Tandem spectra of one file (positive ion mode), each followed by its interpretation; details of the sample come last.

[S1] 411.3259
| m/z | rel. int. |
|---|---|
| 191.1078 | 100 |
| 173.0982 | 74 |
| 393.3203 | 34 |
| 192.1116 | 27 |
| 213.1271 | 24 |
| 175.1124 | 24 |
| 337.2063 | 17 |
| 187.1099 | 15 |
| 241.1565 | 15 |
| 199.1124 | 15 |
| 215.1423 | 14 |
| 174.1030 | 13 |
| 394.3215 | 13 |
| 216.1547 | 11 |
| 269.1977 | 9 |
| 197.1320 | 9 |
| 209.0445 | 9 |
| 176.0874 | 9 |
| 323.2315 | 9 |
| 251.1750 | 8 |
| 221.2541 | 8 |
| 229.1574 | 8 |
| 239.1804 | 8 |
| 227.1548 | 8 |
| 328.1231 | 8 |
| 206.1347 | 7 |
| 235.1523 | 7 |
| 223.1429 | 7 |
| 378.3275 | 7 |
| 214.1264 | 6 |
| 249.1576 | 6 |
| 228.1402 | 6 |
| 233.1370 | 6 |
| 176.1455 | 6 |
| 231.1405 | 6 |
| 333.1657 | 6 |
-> Ion formula C28H43O2+; adduct and structure open. This scan alone may not settle the call. Elutes at 8.5 min.

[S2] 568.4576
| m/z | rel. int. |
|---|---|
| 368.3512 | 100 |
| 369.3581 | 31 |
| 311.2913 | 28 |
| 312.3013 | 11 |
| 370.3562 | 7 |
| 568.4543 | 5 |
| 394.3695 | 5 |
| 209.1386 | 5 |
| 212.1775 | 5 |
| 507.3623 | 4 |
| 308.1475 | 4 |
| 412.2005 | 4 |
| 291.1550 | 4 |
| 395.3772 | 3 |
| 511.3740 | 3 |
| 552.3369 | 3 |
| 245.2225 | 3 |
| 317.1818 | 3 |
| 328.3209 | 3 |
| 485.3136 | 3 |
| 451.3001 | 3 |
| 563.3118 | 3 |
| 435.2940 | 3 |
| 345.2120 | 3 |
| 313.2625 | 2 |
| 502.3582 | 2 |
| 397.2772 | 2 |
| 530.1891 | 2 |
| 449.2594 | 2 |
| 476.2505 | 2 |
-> Likely formula C33H61NO6 ([M+H]+, ion C33H62NO6+). Confidence 0.81. Elutes at 8.2 min.
Chance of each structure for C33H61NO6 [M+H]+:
  CCCCCCCCCCCCCCCCCC(=O)OCCN1C(C)(C)CC(OC(=O)CCC(=O)O)CC1(C)C (in silico): 21%
  none of these: 79%
Fragment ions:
  568.4543: C33H62NO6+ precursor
  394.3695: C25H48NO2+
  368.3512: C23H46NO2+
  209.1386: C9H21O5+

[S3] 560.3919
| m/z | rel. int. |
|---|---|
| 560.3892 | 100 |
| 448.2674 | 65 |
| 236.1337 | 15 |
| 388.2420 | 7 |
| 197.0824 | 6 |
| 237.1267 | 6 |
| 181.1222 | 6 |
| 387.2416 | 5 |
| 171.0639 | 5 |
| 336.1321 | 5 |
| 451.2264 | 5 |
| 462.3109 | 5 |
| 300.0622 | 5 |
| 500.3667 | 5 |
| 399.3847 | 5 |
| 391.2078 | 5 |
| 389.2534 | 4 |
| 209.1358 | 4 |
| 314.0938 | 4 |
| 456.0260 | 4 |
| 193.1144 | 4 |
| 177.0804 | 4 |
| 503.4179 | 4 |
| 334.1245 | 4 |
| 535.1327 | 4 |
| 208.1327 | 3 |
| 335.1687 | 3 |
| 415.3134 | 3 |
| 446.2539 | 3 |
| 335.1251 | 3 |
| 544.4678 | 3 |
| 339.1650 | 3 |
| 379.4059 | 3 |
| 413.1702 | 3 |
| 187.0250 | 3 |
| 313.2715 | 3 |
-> Likely formula C31H55NO6 ([M+Na]+, ion C31H55NNaO6+). This scan alone may not settle the call. Confidence 0.78. Elutes at 9.1 min.
Fragment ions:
  560.3892: C31H55NNaO6+ precursor
  448.2674: C23H39NNaO6+
  391.2078: C20H32NaO6+
  334.1245: C15H21NNaO6+
  237.1267: C17H17O+
  208.1327: C12H18NO2+
  181.1222: C11H17O2+

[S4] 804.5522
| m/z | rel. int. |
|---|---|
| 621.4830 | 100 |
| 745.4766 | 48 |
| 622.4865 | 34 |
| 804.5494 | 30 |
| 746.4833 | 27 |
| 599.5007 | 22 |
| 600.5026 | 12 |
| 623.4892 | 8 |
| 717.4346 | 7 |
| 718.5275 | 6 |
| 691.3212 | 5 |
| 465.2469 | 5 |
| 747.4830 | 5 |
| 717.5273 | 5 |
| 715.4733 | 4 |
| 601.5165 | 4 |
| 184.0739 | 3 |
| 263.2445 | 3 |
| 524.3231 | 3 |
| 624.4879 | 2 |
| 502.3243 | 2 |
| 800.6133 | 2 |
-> A weak lead: PC 36:4, C44H80NO8P, [M+Na]+. Confidence 0.54. Elutes at 8.4 min.
Fragment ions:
  804.5494: C44H80NNaO8P+ precursor
  746.4833: C41H72NaO8P+•
  745.4766: C41H71NaO8P+

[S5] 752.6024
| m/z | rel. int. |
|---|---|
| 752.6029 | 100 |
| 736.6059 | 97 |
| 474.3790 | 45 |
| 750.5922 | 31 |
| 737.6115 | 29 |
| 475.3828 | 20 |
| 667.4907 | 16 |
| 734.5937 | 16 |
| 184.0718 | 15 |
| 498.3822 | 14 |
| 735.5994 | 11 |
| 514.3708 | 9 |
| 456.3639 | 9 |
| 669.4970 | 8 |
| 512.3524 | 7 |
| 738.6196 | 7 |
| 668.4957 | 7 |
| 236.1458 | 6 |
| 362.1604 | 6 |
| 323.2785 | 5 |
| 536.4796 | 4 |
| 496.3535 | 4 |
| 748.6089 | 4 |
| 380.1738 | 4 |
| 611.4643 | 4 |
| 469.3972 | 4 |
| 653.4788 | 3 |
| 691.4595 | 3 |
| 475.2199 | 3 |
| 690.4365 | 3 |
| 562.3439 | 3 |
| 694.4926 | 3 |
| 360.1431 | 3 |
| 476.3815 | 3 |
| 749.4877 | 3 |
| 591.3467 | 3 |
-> Ion formula probably C44H82NO8+. This scan alone may not settle the call. Elutes at 9.1 min.

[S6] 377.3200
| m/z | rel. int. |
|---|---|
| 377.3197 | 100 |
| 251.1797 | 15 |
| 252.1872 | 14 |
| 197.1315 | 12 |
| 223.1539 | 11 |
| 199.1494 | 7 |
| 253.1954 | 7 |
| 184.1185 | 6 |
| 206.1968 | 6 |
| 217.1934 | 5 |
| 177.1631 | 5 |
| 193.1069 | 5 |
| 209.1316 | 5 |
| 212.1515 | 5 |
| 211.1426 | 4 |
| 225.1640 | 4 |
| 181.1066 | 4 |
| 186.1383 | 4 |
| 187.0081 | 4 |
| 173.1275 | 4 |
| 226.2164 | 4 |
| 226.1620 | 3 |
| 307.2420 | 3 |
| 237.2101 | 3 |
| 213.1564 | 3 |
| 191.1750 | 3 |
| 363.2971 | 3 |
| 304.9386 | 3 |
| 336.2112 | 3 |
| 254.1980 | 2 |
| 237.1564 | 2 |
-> Ion formula probably C28H41+. Elutes at 8.8 min.

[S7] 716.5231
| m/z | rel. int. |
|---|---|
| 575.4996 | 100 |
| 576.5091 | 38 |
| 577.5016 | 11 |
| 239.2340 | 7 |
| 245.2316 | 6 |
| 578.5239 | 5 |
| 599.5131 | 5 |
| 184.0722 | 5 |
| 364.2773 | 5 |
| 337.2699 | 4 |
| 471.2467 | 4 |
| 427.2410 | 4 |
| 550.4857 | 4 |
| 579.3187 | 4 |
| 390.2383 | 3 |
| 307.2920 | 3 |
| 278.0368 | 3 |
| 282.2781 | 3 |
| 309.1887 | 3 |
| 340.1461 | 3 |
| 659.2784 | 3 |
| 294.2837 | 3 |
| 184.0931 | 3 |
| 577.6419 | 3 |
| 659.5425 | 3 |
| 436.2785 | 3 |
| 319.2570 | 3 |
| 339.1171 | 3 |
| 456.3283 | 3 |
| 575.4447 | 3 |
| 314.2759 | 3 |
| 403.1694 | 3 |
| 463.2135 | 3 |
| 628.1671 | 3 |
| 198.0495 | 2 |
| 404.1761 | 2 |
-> Ion formula C39H75NO8P+; adduct and structure open. Elutes at 8.3 min.

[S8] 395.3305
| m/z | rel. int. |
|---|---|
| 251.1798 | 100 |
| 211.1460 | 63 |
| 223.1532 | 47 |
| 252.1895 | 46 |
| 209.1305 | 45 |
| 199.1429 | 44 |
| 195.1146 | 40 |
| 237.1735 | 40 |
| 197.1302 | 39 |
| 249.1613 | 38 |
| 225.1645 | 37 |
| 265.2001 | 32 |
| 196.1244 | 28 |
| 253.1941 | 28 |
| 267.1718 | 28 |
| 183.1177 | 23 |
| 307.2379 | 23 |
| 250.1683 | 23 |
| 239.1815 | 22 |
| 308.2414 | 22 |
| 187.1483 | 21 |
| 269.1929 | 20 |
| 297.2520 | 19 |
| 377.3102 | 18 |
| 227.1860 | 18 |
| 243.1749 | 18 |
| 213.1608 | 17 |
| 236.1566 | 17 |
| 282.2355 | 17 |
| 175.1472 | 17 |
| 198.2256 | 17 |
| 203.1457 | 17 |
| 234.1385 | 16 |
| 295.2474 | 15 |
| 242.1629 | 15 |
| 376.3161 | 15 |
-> Ion formula probably C28H43O+. Much of the strong signal is not assigned to this ion. Elutes at 8.8 min.

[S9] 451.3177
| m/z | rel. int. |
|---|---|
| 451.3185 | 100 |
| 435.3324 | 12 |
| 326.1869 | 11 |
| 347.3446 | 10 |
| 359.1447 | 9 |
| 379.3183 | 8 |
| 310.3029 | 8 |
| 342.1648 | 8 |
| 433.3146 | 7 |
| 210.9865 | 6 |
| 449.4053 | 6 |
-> Ion formula C28H44NaO3+; adduct and structure open. Another ion of the same compound would help confirm this. Elutes at 9.0 min.

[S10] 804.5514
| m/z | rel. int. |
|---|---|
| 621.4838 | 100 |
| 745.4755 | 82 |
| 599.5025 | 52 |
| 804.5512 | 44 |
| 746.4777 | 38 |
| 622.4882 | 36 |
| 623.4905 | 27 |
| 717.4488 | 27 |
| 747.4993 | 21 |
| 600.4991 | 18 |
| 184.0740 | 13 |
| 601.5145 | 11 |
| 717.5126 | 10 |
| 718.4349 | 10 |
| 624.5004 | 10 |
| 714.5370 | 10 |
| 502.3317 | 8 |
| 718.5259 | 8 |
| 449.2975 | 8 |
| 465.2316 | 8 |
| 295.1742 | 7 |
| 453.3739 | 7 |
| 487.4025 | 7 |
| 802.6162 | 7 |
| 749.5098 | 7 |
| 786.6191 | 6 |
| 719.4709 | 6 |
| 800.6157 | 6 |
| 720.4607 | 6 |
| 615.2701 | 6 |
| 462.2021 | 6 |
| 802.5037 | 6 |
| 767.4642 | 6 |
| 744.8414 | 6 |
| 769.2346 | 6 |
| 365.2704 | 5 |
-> A weak lead: PC 36:4, C44H80NO8P, [M+Na]+. Confidence 0.52. Elutes at 8.2 min.
Fragment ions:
  804.5512: C44H80NNaO8P+ precursor
  745.4755: C41H71NaO8P+
  717.4488: C39H67NaO8P+
  601.5145: C37H70NaO4+
  600.4991: C38H66NO4+
  462.2021: C22H34NNaO6P+
  453.3739: C31H49O2+

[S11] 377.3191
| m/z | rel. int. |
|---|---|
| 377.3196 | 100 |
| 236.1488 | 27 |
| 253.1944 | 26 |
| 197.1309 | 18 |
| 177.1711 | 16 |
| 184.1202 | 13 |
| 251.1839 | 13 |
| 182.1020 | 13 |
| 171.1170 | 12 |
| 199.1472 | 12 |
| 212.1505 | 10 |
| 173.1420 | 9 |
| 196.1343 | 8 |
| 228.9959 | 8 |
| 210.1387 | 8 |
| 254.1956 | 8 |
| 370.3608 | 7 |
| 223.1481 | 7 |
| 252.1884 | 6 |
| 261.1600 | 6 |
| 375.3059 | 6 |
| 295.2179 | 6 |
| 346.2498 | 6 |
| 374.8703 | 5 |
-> Ion formula probably C28H41+. This scan alone may not settle the call. Elutes at 8.8 min.

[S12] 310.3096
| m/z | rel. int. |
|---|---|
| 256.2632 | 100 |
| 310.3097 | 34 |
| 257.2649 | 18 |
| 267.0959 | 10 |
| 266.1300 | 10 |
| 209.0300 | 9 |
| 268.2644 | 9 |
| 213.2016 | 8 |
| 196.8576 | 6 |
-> Ion formula C20H40NO+; adduct and structure open. This scan alone may not settle the call. Confidence 0.97. Elutes at 9.0 min.
Fragment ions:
  310.3097: C20H40NO+ precursor
  268.2644: C17H34NO+
  256.2632: C16H34NO+

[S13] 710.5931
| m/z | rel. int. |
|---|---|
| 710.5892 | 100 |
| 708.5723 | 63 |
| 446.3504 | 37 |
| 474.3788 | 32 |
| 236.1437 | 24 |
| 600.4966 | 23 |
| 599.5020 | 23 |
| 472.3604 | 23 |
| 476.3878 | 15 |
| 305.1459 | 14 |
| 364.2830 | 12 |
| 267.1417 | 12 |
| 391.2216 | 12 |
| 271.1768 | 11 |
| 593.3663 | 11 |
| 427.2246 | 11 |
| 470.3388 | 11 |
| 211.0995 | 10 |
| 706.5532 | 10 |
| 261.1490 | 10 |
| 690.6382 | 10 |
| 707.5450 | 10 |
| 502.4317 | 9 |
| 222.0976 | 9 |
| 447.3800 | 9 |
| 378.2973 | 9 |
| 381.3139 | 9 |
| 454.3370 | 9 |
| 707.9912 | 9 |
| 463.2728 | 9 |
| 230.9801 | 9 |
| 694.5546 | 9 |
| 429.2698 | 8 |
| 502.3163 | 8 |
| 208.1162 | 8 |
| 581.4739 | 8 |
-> Ion formula probably C42H80NO7+. Elutes at 9.0 min.

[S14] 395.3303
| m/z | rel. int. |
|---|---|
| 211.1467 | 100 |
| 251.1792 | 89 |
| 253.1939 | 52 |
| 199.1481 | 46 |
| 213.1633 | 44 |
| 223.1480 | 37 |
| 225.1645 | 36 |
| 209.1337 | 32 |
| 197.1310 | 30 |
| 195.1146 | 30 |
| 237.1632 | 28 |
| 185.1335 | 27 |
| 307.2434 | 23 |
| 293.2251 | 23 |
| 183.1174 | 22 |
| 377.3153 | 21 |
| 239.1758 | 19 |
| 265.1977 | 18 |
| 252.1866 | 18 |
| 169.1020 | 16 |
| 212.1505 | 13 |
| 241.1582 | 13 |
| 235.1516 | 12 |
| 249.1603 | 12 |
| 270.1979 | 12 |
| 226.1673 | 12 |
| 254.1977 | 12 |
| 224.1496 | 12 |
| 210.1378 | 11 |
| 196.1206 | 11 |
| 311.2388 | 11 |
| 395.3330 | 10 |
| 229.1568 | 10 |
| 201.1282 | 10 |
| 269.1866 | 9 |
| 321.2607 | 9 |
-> Ion formula C28H43O+; adduct and structure open. Confidence 1.00. Elutes at 8.9 min.
Chance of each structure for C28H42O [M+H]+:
  CC(C)C(C)C=CC(C)C1CC=C2C3=C(CCC21C)C1(C)CCC(O)CC1=CC3: 11%
  none of these: 89%
Fragment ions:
  395.3330: C28H43O+ precursor
  293.2251: C22H29+
  270.1979: C19H26O+•
  253.1939: C19H25+
  252.1866: C19H24+•
  251.1792: C19H23+
  241.1582: C17H21O+
  237.1632: C18H21+
  225.1645: C17H21+
  223.1480: C17H19+
  213.1633: C16H21+
  199.1481: C15H19+
  183.1174: C14H15+
  169.1020: C13H13+

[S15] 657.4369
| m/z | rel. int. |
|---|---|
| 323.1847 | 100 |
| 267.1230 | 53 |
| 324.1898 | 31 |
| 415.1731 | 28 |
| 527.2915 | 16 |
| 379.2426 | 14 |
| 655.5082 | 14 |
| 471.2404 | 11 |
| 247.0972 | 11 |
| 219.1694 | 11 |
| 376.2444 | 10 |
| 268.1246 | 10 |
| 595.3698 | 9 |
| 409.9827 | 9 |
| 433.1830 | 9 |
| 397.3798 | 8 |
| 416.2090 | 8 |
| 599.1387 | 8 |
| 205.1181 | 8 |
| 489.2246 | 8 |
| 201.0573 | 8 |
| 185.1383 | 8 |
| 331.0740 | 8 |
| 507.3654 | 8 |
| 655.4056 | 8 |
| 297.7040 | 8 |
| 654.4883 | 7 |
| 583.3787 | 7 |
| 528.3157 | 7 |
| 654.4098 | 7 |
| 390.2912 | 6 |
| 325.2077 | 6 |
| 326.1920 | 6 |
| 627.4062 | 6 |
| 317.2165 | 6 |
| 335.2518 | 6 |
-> Ion formula probably C39H61O8+. Confidence 0.57. Elutes at 8.2 min.
Chance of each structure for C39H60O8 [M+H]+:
  CC(C)(C)c1cc(CCC(=O)OCC(CO)(CO)COC(=O)CCc2cc(C(C)(C)C)c(O)c(C(C)(C)C)c2)cc(C(C)(C)C)c1O: 20%
  CC(C)(C)c1cc(CCC(=O)OCC(C)(COC(=O)CCc2cc(C(C)(C)C)c(O)c(C(C)(C)C)c2)C(O)O)cc(C(C)(C)C)c1O: 4%
  none of these: 76%
Fragment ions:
  507.3654: C30H51O6+
  415.1731: C23H27O7+
  323.1847: C18H27O5+
  267.1230: C14H19O5+
  247.0972: C14H15O4+

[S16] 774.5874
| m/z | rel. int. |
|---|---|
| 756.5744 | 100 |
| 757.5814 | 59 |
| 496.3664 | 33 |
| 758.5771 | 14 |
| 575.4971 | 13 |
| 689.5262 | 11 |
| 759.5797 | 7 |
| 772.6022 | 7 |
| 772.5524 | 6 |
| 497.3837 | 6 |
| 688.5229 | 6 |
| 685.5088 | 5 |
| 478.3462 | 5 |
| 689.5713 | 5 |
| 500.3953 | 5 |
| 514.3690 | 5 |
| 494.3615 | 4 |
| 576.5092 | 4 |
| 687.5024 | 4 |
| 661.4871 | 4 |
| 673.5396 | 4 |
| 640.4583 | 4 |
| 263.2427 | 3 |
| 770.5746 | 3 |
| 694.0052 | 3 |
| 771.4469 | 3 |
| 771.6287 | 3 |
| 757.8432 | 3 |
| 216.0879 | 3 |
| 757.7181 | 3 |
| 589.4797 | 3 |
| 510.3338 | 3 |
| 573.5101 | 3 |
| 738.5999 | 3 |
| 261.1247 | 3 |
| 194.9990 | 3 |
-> A weak lead: HexCer 40:6;O2, C46H79NO8, [M+H]+. Confidence 0.57. Elutes at 8.9 min.
Fragment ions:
  757.5814: C46H79NO7+•
  756.5744: C46H78NO7+
  689.5713: C43H77O6+
  500.3953: C28H54NO6+
  497.3837: C29H53O6+

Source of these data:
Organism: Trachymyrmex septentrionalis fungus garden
Instrument: maXis
This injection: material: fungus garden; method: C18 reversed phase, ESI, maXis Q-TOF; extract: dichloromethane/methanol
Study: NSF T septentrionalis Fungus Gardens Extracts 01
